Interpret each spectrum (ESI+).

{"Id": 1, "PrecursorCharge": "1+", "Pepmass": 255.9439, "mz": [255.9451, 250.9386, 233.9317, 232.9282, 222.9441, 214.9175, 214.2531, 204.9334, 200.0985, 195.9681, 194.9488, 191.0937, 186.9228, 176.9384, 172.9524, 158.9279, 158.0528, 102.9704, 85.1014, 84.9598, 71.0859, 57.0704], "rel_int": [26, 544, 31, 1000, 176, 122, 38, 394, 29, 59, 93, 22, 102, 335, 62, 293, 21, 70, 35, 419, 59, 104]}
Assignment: Reads as inorganic or metal-containing ion. Elutes at 5.8 min.

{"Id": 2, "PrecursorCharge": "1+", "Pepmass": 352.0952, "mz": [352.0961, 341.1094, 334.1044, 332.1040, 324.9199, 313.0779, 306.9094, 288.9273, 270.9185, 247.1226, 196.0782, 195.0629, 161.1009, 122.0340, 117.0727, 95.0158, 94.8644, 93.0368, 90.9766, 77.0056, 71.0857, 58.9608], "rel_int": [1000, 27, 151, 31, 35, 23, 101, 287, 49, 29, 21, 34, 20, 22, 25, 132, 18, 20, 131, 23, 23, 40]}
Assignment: Composition C18H19KNO4+; not identified further. Another ion of the same compound would help confirm this. Elutes at 5.5 min.

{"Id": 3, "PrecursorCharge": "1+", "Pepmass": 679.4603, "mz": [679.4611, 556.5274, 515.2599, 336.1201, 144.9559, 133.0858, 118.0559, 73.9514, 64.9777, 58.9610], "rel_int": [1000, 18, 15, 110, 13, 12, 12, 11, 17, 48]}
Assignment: Composition C33H68NaO12+; not identified further. Another ion of the same compound would help confirm this. Elutes at 5.5 min.

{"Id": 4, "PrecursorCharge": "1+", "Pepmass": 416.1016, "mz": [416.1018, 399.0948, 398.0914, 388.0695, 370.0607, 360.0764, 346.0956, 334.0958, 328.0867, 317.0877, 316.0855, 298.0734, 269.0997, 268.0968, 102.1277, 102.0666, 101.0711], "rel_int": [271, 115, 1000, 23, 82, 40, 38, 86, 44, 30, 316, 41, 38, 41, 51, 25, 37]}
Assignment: Mass differences fit H2O to 398.0914. Low-mass fragments fit 102.1277 C6H16N+. Elutes at 5.4 min.

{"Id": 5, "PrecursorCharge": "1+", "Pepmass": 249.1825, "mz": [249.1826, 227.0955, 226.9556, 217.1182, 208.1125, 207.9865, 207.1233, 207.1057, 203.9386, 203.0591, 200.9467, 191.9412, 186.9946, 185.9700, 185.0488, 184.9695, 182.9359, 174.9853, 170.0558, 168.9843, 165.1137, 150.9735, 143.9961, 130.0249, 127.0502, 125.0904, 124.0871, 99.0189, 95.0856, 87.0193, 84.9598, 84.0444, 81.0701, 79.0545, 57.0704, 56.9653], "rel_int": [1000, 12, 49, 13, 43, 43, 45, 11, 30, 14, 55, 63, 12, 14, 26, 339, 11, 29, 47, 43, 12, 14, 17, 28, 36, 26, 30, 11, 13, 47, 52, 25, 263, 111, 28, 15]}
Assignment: Tentative composition C14H26NaO2+. Another ion of the same compound would help confirm this. Elutes at 5.6 min.

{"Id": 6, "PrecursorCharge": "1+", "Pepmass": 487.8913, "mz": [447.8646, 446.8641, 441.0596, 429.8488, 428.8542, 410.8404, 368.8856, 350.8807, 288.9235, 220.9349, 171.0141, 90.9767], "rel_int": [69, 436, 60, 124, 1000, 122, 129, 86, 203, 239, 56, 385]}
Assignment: Reads as inorganic or metal-containing ion. Elutes at 5.7 min.

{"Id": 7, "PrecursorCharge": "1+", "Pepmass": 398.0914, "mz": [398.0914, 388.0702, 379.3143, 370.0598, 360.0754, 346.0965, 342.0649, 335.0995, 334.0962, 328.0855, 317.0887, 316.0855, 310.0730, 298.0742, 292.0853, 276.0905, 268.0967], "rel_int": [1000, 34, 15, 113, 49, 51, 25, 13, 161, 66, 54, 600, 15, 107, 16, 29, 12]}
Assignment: Tentative formulas, best first: C17H20NO8S+ (score 0.28, explains 88%). Mass differences fit C2H4 to 370.0598. Elutes at 5.4 min.

{"Id": 8, "PrecursorCharge": "1+", "Pepmass": 314.1378, "mz": [286.1068, 269.0997, 268.0965], "rel_int": [169, 115, 1000], "label": ["C16H16NO4+", "", "C16H14NO3+"]}
Assignment: [M+H]+ of C18H19NO4; probably Coumarin 314, CCOC(=O)c1cc2cc3c4c(c2oc1=O)CCCN4CCC3 or a near isomer. Class: Coumarins and derivatives. Elutes at 5.4 min.
Possible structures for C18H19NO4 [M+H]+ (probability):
  Coumarin 314, CCOC(=O)c1cc2cc3c4c(c2oc1=O)CCCN4CCC3, p=0.47
  none of these, p=0.53

{"Id": 9, "PrecursorCharge": "1+", "Pepmass": 644.2966, "mz": [336.1206, 315.1411, 314.1382, 287.1100, 286.1070, 269.0985, 268.0966], "rel_int": [22, 29, 388, 46, 495, 60, 1000], "label": ["", "", "C18H20NO4+", "", "C16H16NO4+ from *OC(=O)c1cc2cc3c4c(c2oc1=O)CCCN4CCC3", "", "C16H14NO3+ from *C(=O)c1cc2cc3c4c(c2oc1=O)CCCN4CCC3"]}
Assignment: [2M+NH4]+ of C18H19NO4, probably Coumarin 314, CCOC(=O)c1cc2cc3c4c(c2oc1=O)CCCN4CCC3. Class: Coumarins and derivatives. Another ion of the same compound would help confirm this. Elutes at 5.5 min.

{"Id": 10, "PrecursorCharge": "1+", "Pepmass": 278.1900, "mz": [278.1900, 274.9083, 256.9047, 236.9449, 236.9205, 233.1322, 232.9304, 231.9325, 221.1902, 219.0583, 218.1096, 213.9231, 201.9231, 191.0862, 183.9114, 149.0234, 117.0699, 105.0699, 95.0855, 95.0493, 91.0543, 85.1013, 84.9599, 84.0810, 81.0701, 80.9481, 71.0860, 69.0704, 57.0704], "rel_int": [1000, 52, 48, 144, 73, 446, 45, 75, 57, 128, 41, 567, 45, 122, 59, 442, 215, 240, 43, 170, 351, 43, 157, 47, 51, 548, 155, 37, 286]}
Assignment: Tentative composition C20H24N+. Elutes at 5.8 min.

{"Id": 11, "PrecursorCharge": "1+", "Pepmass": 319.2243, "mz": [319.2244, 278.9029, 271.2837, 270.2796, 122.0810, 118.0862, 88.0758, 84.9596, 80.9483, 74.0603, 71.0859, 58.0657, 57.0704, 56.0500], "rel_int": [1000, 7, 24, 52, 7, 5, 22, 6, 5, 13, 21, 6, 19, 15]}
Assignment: Low-mass fragments fit 122.0810 C4H12NO3+, 118.0862 C5H12NO2+, 88.0758 C4H10NO+, 74.0603 C3H8NO+, 71.0859 C5H11+, 58.0657 C3H8N+, 57.0704 C4H9+, 56.0500 C3H6N+. Elutes at 5.7 min.

{"Id": 12, "PrecursorCharge": "1+", "Pepmass": 677.4453, "mz": [677.4452, 209.1170, 198.7894, 145.9221, 135.0803, 77.0006, 72.9584, 72.0703, 59.0494, 58.9609, 57.0274], "rel_int": [1000, 115, 28, 25, 158, 24, 22, 25, 25, 57, 23], "label": ["precursor", "C12H17O3+", "", "", "C9H11O+", "", "", "", "C3H7O+", "", ""]}
Assignment: Likely formula C33H66O12 ([M+Na]+, ion C33H66NaO12+). Class: Organooxygen compounds. Another ion of the same compound would help confirm this. Elutes at 5.7 min.

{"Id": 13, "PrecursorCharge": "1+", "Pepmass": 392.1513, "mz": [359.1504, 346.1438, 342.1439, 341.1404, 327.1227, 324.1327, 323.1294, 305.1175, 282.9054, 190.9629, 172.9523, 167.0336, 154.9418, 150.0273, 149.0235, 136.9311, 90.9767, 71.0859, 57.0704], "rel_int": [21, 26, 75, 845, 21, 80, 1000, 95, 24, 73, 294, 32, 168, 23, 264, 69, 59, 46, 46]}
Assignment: Tentative formulas, best first: C18H27NNaO5S+ (score 0.09, explains 83%). Elutes at 5.7 min.

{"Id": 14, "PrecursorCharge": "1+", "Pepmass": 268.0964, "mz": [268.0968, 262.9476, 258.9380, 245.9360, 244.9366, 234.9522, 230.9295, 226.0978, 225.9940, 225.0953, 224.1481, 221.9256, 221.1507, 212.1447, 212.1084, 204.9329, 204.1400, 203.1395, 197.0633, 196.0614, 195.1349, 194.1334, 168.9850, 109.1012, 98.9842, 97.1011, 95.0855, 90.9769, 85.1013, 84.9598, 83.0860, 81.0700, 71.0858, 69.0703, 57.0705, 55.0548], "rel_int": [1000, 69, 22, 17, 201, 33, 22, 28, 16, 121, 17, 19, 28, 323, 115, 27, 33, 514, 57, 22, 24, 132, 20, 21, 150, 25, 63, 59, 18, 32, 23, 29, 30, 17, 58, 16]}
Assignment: Tentative composition C16H14NO3+. This scan alone may not settle the call. Some main peaks are unassigned, so the spectrum may be mixed. Elutes at 5.5 min.

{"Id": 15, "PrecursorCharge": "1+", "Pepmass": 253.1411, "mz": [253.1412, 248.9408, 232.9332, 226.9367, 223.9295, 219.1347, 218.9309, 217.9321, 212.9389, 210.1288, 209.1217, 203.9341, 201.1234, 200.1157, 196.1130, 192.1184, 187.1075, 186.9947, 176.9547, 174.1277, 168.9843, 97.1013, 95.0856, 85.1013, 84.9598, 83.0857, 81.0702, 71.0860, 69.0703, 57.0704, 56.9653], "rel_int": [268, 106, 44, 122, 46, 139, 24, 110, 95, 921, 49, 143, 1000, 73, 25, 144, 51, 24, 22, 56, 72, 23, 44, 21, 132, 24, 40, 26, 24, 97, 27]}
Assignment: Tentative composition C12H22NaO4+. The call may need more than this one scan. Some main peaks are unassigned, so the spectrum may be mixed. Elutes at 5.6 min.

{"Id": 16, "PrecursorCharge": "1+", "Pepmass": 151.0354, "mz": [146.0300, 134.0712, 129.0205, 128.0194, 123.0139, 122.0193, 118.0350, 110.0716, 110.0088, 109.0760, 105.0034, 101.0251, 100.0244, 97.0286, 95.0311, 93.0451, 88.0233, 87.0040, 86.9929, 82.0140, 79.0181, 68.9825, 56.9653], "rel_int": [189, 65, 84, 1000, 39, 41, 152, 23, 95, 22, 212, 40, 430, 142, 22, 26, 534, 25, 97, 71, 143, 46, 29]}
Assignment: Likely magnesium adduct ion: MgC5H7N2O2+. This scan alone may not settle the call. Elutes at 5.5 min.

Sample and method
MS platform: Q Exactive
Study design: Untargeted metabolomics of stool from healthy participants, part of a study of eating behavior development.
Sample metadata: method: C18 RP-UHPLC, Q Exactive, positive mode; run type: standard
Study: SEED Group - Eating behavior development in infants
